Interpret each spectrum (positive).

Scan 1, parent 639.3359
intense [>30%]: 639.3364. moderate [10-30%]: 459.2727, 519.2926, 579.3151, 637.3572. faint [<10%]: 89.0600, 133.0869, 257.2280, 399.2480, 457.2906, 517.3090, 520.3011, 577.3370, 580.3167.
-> Tentative composition C31H52NaO12+. A better scan would help confirm this. Confidence 0.79. Eluted at 389 s.
Peaks: 89.0600 C4H9O2+; 399.2480 C23H36NaO4+; 457.2906 C26H42NaO5+; 459.2727 C25H40NaO6+; 577.3370 C30H50NaO9+ (CH2O3 lost); 639.3364 C31H52NaO12+ (precursor)

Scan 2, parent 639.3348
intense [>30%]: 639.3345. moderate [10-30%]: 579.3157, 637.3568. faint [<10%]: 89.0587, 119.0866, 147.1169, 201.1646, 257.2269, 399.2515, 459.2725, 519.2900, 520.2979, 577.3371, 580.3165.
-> Tentative composition C31H52NaO12+. A better scan would help confirm this. Confidence 0.79. Eluted at 390 s.
Peaks: 89.0587 C4H9O2+; 147.1169 C11H15+; 201.1646 C15H21+; 257.2269 C19H29+; 399.2515 C23H36NaO4+; 459.2725 C25H40NaO6+; 519.2900 C27H44NaO8+; 520.2979 C27H45NaO8+•; 577.3371 C30H50NaO9+ (CH2O3 lost); 639.3345 C31H52NaO12+ (precursor)

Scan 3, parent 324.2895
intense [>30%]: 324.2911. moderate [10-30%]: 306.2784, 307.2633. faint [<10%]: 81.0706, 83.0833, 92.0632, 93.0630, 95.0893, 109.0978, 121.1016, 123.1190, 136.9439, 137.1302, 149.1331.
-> A weak lead: NAE 18:2, C20H37NO2, [M+H]+. Eluted at 390 s.

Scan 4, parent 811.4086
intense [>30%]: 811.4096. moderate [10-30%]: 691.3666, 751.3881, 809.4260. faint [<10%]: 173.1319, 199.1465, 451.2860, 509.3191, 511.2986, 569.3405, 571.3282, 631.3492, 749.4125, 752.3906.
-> Tentative composition C39H64NaO16+. A better scan would help confirm this. Confidence 0.81. Eluted at 390 s.
Peaks: 173.1319 C13H17+; 511.2986 C29H44NaO6+; 569.3405 C32H50NaO7+; 571.3282 C26H51O13+; 631.3492 C28H55O15+; 811.4096 C39H64NaO16+ (precursor)

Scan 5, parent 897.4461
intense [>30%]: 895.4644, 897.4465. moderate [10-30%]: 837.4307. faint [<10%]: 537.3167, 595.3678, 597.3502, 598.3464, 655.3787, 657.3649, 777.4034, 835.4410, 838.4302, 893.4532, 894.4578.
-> Tentative composition C43H70NaO18+. A better scan would help confirm this. Eluted at 391 s.

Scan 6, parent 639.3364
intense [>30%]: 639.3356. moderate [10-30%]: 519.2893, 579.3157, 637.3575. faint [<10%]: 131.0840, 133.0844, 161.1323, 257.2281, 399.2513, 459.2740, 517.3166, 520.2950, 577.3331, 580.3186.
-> Tentative composition C31H52NaO12+. A better scan would help confirm this. Confidence 0.79. Eluted at 391 s.
Peaks: 161.1323 C12H17+; 399.2513 C23H36NaO4+; 517.3166 C30H45O7+; 519.2893 C27H44NaO8+; 577.3331 C30H50NaO9+ (CH2O3 lost); 639.3356 C31H52NaO12+ (precursor)

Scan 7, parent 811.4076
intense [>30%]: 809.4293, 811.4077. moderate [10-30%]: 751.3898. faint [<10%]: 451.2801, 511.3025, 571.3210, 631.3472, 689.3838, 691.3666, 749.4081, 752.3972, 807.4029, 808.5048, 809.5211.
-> Tentative composition C39H64NaO16+. A better scan would help confirm this. Confidence 0.81. Eluted at 391 s.
Peaks: 451.2801 C27H40NaO4+; 511.3025 C29H44NaO6+; 571.3210 C31H48NaO8+; 631.3472 C33H52NaO10+; 749.4081 C38H62NaO13+ (CH2O3 lost); 811.4077 C39H64NaO16+ (precursor)

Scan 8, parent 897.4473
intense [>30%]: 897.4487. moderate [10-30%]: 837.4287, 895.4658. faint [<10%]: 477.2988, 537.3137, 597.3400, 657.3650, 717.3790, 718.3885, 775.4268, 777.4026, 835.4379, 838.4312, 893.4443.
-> Tentative composition C43H70NaO18+. Another ion of the same compound would help confirm this. Confidence 0.77. Eluted at 392 s.
Peaks: 597.3400 C33H50NaO8+; 717.3790 C37H58NaO12+; 718.3885 C37H59NaO12+•; 835.4379 C42H68NaO15+ (CH2O3 lost); 837.4287 C43H65O16+ (H5NaO2 lost); 897.4487 C43H70NaO18+ (precursor)

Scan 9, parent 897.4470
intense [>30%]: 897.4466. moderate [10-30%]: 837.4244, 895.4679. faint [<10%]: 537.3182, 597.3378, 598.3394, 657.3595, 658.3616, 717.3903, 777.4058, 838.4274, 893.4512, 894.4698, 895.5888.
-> Tentative composition C43H70NaO18+. A better scan would help confirm this. Confidence 0.71. Eluted at 393 s.
Peaks: 537.3182 C31H46NaO6+; 597.3378 C33H50NaO8+; 657.3595 C35H54NaO10+; 897.4466 C43H70NaO18+ (precursor)

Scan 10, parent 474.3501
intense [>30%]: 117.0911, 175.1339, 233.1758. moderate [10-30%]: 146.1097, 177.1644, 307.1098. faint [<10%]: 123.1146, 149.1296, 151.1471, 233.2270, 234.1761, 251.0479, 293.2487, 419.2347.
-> Low-mass fragments fit 151.1471 C11H19+, 117.0911 C6H13O2+. Eluted at 393 s.

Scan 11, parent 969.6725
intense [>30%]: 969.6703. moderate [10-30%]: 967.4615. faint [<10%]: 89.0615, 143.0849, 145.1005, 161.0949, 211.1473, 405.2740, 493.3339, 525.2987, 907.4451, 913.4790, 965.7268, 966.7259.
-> Ion formula C48H98NaO17+; adduct and structure open. Another ion of the same compound would help confirm this. Eluted at 393 s.

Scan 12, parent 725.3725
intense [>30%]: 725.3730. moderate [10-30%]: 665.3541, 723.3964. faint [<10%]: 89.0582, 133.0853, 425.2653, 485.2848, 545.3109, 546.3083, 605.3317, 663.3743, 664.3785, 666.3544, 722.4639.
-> Tentative composition C35H58NaO14+. A better scan would help confirm this. Confidence 0.79. Eluted at 394 s.
Peaks: 425.2653 C25H38NaO4+; 485.2848 C27H42NaO6+; 545.3109 C29H46NaO8+; 663.3743 C34H56NaO11+ (CH2O3 lost); 665.3541 C35H53O12+ (H5NaO2 lost); 725.3730 C35H58NaO14+ (precursor)

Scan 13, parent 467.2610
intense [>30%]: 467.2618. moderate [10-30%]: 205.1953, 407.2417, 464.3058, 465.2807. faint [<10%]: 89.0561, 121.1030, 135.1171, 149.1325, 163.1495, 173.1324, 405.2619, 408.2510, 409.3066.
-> Tentative composition C23H40NaO8+. Eluted at 394 s.

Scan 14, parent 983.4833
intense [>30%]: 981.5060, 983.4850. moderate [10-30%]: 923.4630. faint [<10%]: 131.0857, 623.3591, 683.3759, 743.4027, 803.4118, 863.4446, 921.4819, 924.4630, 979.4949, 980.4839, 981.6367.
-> Tentative composition C47H76NaO20+. A better scan would help confirm this. Eluted at 394 s.

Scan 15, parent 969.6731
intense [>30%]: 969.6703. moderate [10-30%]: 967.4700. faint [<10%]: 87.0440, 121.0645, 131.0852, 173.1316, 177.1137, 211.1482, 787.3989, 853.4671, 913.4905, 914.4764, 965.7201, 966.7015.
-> Tentative composition C48H98NaO17+. Another ion of the same compound would help confirm this. Eluted at 394 s.

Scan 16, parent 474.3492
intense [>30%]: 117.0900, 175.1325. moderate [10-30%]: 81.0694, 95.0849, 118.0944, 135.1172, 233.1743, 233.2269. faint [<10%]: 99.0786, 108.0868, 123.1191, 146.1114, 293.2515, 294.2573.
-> Low-mass fragments fit 135.1172 C10H15+, 95.0849 C7H11+, 81.0694 C6H9+. Eluted at 394 s.

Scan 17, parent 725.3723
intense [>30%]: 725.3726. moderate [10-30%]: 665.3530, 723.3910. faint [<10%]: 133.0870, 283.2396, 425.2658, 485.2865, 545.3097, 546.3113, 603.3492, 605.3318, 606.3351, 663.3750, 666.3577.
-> Tentative composition C35H58NaO14+. A better scan would help confirm this. Confidence 0.79. Eluted at 395 s.
Peaks: 425.2658 C25H38NaO4+; 485.2865 C27H42NaO6+; 545.3097 C29H46NaO8+; 725.3726 C35H58NaO14+ (precursor)

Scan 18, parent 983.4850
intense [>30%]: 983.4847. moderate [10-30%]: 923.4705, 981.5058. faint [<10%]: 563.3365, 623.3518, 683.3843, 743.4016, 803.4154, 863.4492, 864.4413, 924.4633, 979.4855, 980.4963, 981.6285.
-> Tentative composition C47H76NaO20+. A better scan would help confirm this. Eluted at 395 s.

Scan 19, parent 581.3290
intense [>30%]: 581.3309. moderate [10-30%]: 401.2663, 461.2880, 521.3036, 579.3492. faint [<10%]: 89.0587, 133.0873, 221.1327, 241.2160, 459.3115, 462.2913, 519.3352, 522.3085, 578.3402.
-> Tentative composition C29H50NaO10+. Eluted at 396 s.

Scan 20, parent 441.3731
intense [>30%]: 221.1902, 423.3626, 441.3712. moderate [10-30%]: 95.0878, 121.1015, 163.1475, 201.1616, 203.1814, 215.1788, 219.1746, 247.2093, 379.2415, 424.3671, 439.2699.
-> Ion formula C30H49O2+; adduct and structure open. Eluted at 396 s.

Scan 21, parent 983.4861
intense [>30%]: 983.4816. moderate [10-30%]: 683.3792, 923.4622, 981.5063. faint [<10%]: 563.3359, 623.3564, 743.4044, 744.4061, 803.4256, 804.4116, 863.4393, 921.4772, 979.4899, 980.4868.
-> Tentative composition C47H76NaO20+. A better scan would help confirm this. Confidence 0.81. Eluted at 397 s.
Peaks: 921.4772 C46H74NaO17+ (CH2O3 lost); 983.4816 C47H76NaO20+ (precursor)

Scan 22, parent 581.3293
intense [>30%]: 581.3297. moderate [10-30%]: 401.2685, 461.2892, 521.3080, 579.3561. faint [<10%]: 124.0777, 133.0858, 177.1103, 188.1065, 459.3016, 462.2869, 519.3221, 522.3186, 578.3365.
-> Tentative composition C31H49O10+. A better scan would help confirm this. Confidence 0.75. Eluted at 397 s.
Peaks: 401.2685 C25H37O4+; 461.2892 C27H41O6+; 521.3080 C29H45O8+ (C2H4O2 lost); 522.3186 C29H46O8+•; 581.3297 C31H49O10+ (precursor)

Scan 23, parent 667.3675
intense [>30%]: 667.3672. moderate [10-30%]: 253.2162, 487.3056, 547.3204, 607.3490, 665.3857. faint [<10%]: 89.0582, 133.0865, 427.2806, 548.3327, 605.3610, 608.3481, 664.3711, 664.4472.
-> Mass differences fit C6H12O6 to 487.3056. Eluted at 397 s.

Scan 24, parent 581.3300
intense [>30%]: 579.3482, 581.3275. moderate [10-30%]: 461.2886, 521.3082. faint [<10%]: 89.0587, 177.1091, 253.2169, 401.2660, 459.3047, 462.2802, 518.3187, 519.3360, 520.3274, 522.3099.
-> Tentative composition C29H50NaO10+. Confidence 0.57. Eluted at 397 s.
Peaks: 89.0587 C4H9O2+; 253.2169 C16H29O2+; 401.2660 C23H38NaO4+; 459.3047 C26H44NaO5+; 518.3187 C28H47NaO7+•; 521.3082 C27H46NaO8+ (C2H4O2 lost); 581.3275 C29H50NaO10+ (precursor)

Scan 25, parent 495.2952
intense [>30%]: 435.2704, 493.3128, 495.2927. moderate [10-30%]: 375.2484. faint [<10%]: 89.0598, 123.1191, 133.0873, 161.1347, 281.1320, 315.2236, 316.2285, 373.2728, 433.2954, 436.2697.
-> Tentative composition C25H44NaO8+. A better scan would help confirm this. Eluted at 398 s.

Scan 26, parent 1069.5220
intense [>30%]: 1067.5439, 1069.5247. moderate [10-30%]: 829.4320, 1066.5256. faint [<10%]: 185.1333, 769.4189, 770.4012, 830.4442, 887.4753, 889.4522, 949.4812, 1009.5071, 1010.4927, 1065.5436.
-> Tentative composition C51H82NaO22+. A better scan would help confirm this. Eluted at 398 s.

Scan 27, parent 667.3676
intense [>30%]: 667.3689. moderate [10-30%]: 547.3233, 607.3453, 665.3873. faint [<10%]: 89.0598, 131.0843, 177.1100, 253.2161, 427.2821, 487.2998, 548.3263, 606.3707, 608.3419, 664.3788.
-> Mass differences fit C2H4O2 to 607.3453. Low-mass fragments fit 89.0598 C4H9O2+. Eluted at 398 s.

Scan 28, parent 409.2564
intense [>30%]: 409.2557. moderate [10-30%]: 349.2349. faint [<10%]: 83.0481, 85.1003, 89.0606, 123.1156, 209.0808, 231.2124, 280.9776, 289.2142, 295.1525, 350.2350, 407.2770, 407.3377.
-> Tentative composition C23H37O6+. A better scan would help confirm this. Confidence 0.81. Eluted at 398 s.
Peaks: 83.0481 C5H7O+; 85.1003 C6H13+; 123.1156 C9H15+; 209.0808 C11H13O4+; 289.2142 C19H29O2+; 295.1525 C16H23O5+; 349.2349 C21H33O4+ (C2H4O2 lost); 409.2557 C23H37O6+ (precursor)

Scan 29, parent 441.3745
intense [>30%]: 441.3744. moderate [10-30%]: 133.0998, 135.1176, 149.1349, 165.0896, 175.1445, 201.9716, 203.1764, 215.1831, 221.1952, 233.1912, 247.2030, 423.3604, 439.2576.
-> Tentative composition C30H49O2+. Eluted at 398 s.

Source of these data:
Species: Homo sapiens
Instrument: maXis
Study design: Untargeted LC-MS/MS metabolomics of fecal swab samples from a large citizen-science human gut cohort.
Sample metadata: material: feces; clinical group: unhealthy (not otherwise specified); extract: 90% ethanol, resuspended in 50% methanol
Study: AmericanGut3K dataset
